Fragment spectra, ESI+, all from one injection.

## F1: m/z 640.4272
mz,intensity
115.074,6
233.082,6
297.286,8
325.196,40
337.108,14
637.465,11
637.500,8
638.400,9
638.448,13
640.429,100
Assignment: No confident match or formula. RT 465 s.

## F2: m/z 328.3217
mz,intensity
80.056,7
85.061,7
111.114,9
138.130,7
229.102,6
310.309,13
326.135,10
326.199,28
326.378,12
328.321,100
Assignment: Best ion formula, uncertain: C20H42NO2+. RT 466 s.

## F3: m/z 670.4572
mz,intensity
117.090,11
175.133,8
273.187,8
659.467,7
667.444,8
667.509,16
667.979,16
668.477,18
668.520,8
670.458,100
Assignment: Not annotated. RT 467 s.

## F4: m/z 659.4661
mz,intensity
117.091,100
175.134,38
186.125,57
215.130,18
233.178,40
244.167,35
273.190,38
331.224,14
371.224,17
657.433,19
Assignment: Unassigned. RT 467 s.

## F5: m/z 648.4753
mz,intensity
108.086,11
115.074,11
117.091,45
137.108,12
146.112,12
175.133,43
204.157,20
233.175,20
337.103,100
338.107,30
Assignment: Low-mass fragments fit 137.108 C8H13N2+, 117.091 C6H13O2+. RT 469 s.

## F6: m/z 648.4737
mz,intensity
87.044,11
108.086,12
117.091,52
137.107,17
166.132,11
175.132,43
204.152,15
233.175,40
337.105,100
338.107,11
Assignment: Low-mass fragments fit 137.107 C8H13N2+, 87.044 C4H7O2+. RT 470 s.

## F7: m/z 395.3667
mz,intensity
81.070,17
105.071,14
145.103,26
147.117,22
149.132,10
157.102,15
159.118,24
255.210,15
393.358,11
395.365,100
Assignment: Best ion formula, uncertain: C29H47+. RT 470 s.

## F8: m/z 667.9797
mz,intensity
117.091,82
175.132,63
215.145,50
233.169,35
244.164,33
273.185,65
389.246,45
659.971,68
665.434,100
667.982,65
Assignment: Low-mass fragments fit 117.091 C6H13O2+. RT 470 s.

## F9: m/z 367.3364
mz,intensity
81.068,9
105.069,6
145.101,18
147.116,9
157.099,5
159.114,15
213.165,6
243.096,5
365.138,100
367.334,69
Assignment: Composition C27H43+; not identified further. This scan alone may not settle the call. RT 471 s.

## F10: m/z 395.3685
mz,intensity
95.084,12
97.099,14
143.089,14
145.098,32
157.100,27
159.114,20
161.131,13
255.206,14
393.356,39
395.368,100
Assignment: Best ion formula, uncertain: C29H47+. This scan alone may not settle the call. RT 471 s.

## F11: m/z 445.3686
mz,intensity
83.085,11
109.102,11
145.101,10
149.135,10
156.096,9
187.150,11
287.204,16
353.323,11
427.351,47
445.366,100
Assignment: Composition C29H49O3+; not identified further. This scan alone may not settle the call. RT 473 s.

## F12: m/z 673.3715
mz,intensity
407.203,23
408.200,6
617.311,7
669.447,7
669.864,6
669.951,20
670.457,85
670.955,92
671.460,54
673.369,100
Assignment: Best ion formula, uncertain: C39H54NaO8+. This ion alone may not settle the call. Much of the strong signal is not assigned to this ion. RT 473 s.

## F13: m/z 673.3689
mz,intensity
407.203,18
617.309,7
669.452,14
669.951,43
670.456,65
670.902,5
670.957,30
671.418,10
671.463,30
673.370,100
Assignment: Best ion formula, uncertain: C39H54NaO8+. This ion alone may not settle the call. Much of the strong signal is not assigned to this ion. RT 474 s.

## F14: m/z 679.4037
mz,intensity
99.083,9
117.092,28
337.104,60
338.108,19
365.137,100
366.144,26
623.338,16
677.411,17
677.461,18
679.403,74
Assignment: Best ion formula, uncertain: C37H59O11+. This scan alone may not settle the call. Confidence 0.78. RT 476 s.
Peak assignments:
117.092: C6H13O2+
365.137: C22H21O5+
366.144: C22H22O5+•
679.403: C37H59O11+ (precursor)

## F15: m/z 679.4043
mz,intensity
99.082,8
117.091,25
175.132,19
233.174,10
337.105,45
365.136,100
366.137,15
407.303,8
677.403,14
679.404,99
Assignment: Best ion formula, uncertain: C37H59O11+. This scan alone may not settle the call. RT 477 s.

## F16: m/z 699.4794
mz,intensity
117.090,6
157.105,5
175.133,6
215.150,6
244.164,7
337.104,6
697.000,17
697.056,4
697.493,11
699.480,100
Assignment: Best ion formula, uncertain: C40H68NaO8+. This ion alone may not settle the call. RT 478 s.

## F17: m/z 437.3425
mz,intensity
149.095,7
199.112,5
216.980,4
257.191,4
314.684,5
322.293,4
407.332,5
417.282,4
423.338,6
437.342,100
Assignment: Best ion formula, uncertain: C30H45O2+. This scan alone may not settle the call. RT 479 s.

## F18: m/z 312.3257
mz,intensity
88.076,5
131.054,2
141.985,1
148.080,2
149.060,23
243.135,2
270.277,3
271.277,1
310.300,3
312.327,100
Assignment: Composition C20H42NO+; not identified further. This scan alone may not settle the call. RT 480 s.

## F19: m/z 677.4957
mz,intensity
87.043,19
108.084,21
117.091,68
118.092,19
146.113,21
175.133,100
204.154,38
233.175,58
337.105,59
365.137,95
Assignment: Best ion formula, uncertain: C40H69O8+. This scan alone may not settle the call. RT 480 s.

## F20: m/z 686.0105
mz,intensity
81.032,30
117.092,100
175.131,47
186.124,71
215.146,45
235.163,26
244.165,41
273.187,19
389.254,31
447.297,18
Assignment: Low-mass fragments fit 117.092 C6H13O2+. RT 481 s.

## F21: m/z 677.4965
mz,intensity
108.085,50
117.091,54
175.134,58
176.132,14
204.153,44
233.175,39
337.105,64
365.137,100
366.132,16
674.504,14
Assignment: Best ion formula, uncertain: C40H69O8+. This scan alone may not settle the call. RT 482 s.

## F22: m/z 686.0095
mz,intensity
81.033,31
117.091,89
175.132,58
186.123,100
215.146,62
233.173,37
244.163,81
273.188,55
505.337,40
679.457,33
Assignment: Low-mass fragments fit 117.091 C6H13O2+. RT 482 s.

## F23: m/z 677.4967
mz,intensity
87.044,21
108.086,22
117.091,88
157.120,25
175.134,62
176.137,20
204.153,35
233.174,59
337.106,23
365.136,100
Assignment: Best ion formula, uncertain: C40H69O8+. This scan alone may not settle the call. RT 483 s.

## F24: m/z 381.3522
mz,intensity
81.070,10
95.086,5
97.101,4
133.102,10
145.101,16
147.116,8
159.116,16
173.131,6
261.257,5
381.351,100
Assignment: Ion C28H45+, likely [M+H-2H2O]+ of C28H48O2; structure open. Likely class: Steroids and steroid derivatives. Confidence 0.79. RT 485 s.
Peak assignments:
81.070: C6H9+
95.086: C7H11+
97.101: C7H13+
133.102: C10H13+
145.101: C11H13+
147.116: C11H15+
159.116: C12H15+
173.131: C13H17+
261.257: C19H33+ (loss of C9H12)
381.351: C28H45+ (precursor)
Candidates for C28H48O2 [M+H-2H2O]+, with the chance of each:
CC(C)C(C)CCC(C)C1CCC2C3C(O)C=C4CC(O)CCC4(C)C3CCC12C (10%)
something else (90%)

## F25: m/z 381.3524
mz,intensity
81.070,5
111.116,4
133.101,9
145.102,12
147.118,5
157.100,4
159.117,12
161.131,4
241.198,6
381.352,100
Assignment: Best ion formula, uncertain: C28H45+. Confidence 0.67. RT 486 s.
Peak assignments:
81.070: C6H9+
111.116: C8H15+
133.101: C10H13+
145.102: C11H13+
157.100: C12H13+
159.117: C12H15+
381.352: C28H45+ (precursor)

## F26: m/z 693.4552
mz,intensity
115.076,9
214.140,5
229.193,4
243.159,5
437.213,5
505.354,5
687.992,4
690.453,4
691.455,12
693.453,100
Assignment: Composition C37H66NaO10+; not identified further. This scan alone may not settle the call. RT 486 s.

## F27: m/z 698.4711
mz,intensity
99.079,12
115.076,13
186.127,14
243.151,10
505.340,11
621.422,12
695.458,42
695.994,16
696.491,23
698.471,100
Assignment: No annotation. RT 486 s.

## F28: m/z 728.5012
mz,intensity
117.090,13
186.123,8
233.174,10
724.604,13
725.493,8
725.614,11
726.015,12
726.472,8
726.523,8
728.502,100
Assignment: Unknown. RT 488 s.

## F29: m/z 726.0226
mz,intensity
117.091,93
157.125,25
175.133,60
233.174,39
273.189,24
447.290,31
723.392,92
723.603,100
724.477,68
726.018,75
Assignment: Low-mass fragments fit 117.091 C6H13O2+. RT 489 s.

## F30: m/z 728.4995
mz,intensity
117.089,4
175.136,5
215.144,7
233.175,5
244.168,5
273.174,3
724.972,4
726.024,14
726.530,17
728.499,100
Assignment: No annotation. RT 490 s.

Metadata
Organism: Homo sapiens
Instrument: maXis
Material: feces
Data set: Danone fermentation study
